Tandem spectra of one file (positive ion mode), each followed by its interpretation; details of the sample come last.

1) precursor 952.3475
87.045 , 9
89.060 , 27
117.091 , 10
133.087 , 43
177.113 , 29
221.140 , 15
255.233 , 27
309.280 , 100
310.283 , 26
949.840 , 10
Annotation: By mass alone: 117.091 C6H13O2+, 89.060 C4H9O2+. Commonly read as 89.060 (polyethylene glycol unit), though other structures fit. Retention 404 s.

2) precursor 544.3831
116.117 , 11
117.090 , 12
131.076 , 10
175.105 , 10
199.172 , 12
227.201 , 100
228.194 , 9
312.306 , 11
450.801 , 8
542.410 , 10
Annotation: By mass alone: 116.117 C5H14N3+. Retention 520 s.

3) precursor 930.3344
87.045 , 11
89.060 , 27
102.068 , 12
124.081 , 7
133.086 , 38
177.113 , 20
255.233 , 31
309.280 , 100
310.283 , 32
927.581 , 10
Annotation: By mass alone: 89.060 C4H9O2+, 87.045 C4H7O2+. Commonly read as 89.060 (polyethylene glycol unit), though other structures fit. Retention 405 s.

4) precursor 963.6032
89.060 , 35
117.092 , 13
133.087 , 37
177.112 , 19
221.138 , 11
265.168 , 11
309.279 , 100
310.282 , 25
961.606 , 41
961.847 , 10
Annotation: By mass alone: 89.060 C4H9O2+. Commonly read as 89.060 (polyethylene glycol unit), though other structures fit. Retention 405 s.

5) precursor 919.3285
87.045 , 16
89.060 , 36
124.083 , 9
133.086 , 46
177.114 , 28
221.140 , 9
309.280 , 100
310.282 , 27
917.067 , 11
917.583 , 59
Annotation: By mass alone: 89.060 C4H9O2+. Commonly read as 89.060 (polyethylene glycol unit), though other structures fit. Retention 405 s.

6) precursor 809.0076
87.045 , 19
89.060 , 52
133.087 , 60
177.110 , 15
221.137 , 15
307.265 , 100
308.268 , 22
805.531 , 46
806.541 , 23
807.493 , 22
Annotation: By mass alone: 89.060 C4H9O2+. Commonly read as 89.060 (polyethylene glycol unit), though other structures fit. Retention 394 s.

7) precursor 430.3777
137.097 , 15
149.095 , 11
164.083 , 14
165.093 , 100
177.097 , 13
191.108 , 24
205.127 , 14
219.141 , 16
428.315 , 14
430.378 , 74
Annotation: Ion formula probably C29H49O2+. What was isolated is the M+1 isotope of that ion. Retention 586 s.

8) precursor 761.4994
89.061 , 17 (C4H9O2+)
124.082 , 21
133.087 , 32
177.113 , 19
221.138 , 9
283.263 , 19 (C18H35O2+)
307.267 , 8
309.279 , 28 (C20H37O2+)
310.282 , 12
761.503 , 100 (C40H73O13+ (precursor))
Annotation: Ion formula probably C40H73O13+. A better scan would help confirm this. Estimated probability 0.74. Retention 403 s.

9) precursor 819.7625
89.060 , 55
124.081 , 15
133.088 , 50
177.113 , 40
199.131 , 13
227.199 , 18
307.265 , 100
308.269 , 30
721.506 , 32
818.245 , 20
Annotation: By mass alone: 89.060 C4H9O2+. Commonly read as 89.060 (polyethylene glycol unit), though other structures fit. Retention 393 s.

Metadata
Source: Homo sapiens
Acquired on: maXis
Study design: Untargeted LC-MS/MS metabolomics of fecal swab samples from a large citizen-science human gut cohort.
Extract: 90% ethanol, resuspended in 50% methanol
Material: feces
Clinical group: unhealthy (not otherwise specified)
Dataset: AmericanGut3K dataset
MassIVE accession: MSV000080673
